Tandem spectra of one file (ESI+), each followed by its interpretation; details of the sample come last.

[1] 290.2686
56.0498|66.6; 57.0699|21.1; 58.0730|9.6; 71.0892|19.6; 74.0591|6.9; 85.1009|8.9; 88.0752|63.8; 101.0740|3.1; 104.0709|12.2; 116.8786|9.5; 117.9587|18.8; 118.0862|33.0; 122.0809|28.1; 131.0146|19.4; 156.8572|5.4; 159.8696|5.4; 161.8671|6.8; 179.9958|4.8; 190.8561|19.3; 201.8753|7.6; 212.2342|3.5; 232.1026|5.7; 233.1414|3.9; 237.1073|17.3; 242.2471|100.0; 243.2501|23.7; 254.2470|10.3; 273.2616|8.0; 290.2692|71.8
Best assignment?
Neutral losses: 2 H2O to 254.2470. Fragment formulas: 242.2471 C15H32NO+, 88.0752 C4H10NO+, 56.0498 C3H6N+. Tentative composition C16H36NO3+. Elutes at 14.6 min.
Candidates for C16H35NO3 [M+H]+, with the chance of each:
- N,N-bis(2-hydroxyethyl)dodecan-1-amine oxide, CCCCCCCCCCCC[N+]([O-])(CCO)CCO: 0.47
- none of these: 0.53

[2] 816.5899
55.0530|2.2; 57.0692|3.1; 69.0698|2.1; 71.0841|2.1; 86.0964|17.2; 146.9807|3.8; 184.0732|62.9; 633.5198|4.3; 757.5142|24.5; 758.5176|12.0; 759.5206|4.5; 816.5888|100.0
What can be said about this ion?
Neutral losses: C3H9N to 757.5142. Peaks explained: 757.5142 C43H75NaO7P+, 146.9807 C2H5NaO4P+, 86.0964 C5H12N+, 57.0692 C4H9+. Tentative composition C46H84NNaO7P+. Elutes at 14.6 min.

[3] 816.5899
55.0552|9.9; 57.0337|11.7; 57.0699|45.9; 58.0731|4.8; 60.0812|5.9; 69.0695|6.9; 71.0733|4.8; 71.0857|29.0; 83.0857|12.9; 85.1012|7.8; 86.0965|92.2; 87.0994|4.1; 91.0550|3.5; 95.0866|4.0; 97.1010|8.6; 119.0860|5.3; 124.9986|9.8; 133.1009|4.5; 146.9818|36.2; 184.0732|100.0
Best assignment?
Assigned ions: 146.9818 C2H5NaO4P+, 86.0965 C5H12N+, 83.0857 C6H11+, 71.0857 C5H11+, 57.0699 C4H9+, 57.0337 C3H5O+. Tentative composition C46H84NNaO7P+. Elutes at 14.6 min.

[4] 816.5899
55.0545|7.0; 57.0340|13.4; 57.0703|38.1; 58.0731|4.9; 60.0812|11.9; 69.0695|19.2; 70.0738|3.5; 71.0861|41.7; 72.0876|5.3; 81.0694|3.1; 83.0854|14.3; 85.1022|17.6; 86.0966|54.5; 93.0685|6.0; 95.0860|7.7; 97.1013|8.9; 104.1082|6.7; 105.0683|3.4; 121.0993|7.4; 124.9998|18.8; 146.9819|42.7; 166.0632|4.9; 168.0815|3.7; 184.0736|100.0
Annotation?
Fragment formulas: 146.9819 C2H5NaO4P+, 86.0966 C5H12N+, 83.0854 C6H11+, 71.0861 C5H11+, 69.0695 C5H9+, 57.0703 C4H9+. Tentative composition C46H84NNaO7P+. Elutes at 14.6 min.

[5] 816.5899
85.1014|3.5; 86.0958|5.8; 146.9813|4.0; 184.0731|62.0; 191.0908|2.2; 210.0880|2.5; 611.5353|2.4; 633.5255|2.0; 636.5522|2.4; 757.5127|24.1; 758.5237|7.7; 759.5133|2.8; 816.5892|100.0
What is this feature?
Neutral losses: C3H9N to 757.5127. Assigned ions: 757.5127 C43H75NaO7P+, 86.0958 C5H12N+. Tentative composition C46H84NNaO7P+. Elutes at 14.6 min.

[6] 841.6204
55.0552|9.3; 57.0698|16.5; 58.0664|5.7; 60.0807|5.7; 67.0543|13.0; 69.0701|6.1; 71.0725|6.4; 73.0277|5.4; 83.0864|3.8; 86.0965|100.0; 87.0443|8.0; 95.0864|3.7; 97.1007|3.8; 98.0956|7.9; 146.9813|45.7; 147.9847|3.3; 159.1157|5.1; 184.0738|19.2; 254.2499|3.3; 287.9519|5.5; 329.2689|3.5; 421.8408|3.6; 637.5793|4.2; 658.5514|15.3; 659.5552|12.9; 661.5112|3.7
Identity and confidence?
Fragment formulas: 146.9813 C2H5NaO4P+, 86.0965 C5H12N+. Tentative composition C48H87N2NaO6P+. Elutes at 14.6 min.

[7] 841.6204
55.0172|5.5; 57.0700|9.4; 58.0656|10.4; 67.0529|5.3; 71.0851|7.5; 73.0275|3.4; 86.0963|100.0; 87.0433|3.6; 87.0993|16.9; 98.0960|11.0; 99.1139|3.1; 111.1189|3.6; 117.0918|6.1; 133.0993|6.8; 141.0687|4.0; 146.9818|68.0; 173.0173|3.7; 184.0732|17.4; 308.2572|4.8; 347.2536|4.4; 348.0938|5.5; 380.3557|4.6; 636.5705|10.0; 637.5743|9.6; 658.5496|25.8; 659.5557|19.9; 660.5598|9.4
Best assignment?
Assigned ions: 146.9818 C2H5NaO4P+, 86.0963 C5H12N+. Tentative composition C48H87N2NaO6P+. Elutes at 14.5 min.

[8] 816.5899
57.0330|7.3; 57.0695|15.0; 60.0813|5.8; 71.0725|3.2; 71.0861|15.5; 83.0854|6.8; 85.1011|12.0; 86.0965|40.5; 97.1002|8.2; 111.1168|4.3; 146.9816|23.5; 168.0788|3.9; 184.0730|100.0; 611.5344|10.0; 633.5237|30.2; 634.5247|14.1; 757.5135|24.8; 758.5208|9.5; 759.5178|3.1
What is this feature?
Neutral losses: C3H9N to 757.5135. Tentative composition C46H84NNaO7P+. This ion alone may not settle the call. Elutes at 14.6 min.

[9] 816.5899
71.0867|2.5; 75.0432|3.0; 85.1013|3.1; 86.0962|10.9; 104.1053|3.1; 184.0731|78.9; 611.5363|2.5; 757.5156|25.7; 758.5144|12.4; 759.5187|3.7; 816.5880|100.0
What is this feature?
Neutral losses: C3H9N to 757.5156. Assigned ions: 757.5156 C43H75NaO7P+, 86.0962 C5H12N+. Tentative composition C46H84NNaO7P+. Elutes at 14.6 min.

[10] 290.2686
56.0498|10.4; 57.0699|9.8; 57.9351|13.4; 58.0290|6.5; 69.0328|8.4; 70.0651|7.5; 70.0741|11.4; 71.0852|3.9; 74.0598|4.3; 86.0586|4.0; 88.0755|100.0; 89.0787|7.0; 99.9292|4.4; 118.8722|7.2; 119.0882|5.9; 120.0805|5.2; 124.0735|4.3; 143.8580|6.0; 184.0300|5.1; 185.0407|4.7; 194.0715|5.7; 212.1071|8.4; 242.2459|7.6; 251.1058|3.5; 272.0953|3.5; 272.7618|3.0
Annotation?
Fragment formulas: 88.0755 C4H10NO+, 69.0328 C4H5O+, 57.0699 C4H9+, 56.0498 C3H6N+. Ion C16H36NO3+, likely [M+H]+ of C16H35NO3; structure open. Elutes at 14.6 min.

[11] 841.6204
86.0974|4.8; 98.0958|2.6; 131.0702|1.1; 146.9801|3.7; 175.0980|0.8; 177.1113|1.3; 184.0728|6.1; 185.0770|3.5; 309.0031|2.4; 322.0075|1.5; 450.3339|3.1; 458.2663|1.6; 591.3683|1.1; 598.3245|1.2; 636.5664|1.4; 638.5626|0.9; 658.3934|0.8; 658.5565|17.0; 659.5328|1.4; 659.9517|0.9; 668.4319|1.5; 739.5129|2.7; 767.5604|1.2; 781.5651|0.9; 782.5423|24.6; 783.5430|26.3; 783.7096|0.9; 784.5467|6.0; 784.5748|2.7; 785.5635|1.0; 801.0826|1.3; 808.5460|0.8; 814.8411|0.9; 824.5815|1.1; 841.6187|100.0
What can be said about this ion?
Peaks explained: 783.5430 C44H77N2NaO6P+, 782.5423 C45H78NNaO6P+, 739.5129 C42H73N2NaO5P+, 146.9801 C4N2NaO3+, 98.0958 C6H12N+. Probably SM 43:6;O2, C48H87N2O6P, as [M+Na]+. Elutes at 14.6 min.

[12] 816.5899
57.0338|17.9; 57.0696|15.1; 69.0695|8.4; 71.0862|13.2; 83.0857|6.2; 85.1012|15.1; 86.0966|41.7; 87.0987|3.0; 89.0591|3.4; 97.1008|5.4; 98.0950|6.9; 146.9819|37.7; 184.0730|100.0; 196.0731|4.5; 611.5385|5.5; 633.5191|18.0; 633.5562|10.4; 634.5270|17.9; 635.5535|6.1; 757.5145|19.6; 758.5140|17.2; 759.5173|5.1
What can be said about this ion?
Neutral losses: C3H9N to 757.5145. Tentative composition C46H84NNaO7P+. This ion alone may not settle the call. Elutes at 14.6 min.

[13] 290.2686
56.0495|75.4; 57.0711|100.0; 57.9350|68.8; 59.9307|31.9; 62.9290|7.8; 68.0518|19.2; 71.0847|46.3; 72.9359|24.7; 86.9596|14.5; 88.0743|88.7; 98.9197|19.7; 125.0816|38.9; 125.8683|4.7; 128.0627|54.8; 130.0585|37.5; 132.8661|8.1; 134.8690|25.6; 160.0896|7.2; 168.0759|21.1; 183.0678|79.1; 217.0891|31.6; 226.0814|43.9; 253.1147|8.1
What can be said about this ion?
Tentative composition C16H36NO3+. A better scan would help confirm this. Much of the strong signal is not assigned to this ion. Elutes at 14.6 min.

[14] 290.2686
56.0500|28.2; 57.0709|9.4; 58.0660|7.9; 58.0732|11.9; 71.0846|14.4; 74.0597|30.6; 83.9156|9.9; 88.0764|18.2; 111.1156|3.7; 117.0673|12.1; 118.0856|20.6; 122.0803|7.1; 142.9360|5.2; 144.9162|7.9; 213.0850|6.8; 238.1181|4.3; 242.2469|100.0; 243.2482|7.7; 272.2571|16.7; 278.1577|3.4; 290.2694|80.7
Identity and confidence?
Neutral losses: H2O to 272.2571. Assigned ions: 242.2469 C15H32NO+, 74.0597 C3H8NO+. [M+H]+ of C16H35NO3; a weak lead is N,N-bis(2-hydroxyethyl)dodecan-1-amine oxide, CCCCCCCCCCCC[N+]([O-])(CCO)CCO or something close to it. Elutes at 14.6 min.
Candidates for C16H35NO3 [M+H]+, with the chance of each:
- N,N-bis(2-hydroxyethyl)dodecan-1-amine oxide, CCCCCCCCCCCC[N+]([O-])(CCO)CCO: 0.44
- none of these: 0.56

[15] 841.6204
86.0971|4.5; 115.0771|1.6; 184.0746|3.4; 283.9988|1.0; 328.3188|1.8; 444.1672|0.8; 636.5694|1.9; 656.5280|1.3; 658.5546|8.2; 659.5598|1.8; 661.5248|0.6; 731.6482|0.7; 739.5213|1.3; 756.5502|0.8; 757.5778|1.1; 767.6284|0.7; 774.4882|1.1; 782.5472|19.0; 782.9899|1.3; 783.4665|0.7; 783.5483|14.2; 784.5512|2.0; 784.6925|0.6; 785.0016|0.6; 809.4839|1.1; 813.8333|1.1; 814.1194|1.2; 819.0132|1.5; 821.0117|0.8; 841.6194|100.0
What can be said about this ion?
Neutral losses: C3H9N to 782.5472. Fragments: 782.5472 C45H78NNaO6P+, 86.0971 C5H12N+. Probably SM 43:6;O2, C48H87N2O6P, as [M+Na]+. Elutes at 14.5 min.

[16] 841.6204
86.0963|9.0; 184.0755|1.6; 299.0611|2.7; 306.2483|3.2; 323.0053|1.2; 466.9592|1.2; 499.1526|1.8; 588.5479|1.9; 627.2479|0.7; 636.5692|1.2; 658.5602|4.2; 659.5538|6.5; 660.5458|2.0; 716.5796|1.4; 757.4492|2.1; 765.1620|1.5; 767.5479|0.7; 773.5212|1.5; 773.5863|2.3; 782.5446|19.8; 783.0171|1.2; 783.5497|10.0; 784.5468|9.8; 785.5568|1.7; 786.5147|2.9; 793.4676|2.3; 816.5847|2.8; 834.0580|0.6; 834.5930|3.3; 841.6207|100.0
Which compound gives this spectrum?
Neutral losses: C3H9N to 782.5446. Main product ions: 782.5446 C45H78NNaO6P+, 773.5863 C47H82O6P+, 184.0755 C12H10NO+, 86.0963 C5H12N+. Probably SM 43:6;O2, C48H87N2O6P, as [M+Na]+. Elutes at 14.6 min.

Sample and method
Organism: Tunicata
Acquired on: 6545 Q-TOF LC/MS
Preparation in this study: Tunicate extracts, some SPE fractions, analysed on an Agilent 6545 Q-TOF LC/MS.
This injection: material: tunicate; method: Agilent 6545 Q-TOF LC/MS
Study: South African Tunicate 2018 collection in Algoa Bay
Tags: tunicate, Didemnum, lissoclinum, Proteobacteria, Natural Product, South African
